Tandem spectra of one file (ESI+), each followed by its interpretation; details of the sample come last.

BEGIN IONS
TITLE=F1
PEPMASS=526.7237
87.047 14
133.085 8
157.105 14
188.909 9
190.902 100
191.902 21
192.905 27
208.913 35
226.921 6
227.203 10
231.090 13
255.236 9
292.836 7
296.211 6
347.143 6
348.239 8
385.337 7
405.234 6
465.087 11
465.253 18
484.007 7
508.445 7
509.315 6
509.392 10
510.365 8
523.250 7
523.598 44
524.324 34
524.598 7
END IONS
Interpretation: Reads as inorganic or metal-containing ion. A better scan would help confirm this. Estimated probability 0.62. Retention 564 s.

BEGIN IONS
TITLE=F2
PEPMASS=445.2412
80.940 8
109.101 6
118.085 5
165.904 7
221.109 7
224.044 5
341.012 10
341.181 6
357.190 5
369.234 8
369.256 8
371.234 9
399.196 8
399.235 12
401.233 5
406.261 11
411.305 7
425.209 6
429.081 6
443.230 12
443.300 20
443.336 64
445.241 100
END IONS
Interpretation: Losses from the precursor: CH2O2 to 399.235. Low-mass fragments fit 118.085 C5H12NO2+, 109.101 C8H13+. No formula scored well. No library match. Retention 564 s.

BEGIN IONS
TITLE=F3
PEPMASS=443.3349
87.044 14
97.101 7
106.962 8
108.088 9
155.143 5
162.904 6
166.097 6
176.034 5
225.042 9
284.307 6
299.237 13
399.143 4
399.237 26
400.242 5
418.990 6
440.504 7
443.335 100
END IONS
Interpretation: Low-mass fragments fit 155.143 C10H19O+, 97.101 C7H13+, 87.044 C4H7O2+. No formula scored well. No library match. Retention 557 s.

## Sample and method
Instrument: maXis
Study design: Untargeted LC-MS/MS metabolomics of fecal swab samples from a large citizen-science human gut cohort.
Run type: blank
Project: AmericanGut3K dataset
Accession: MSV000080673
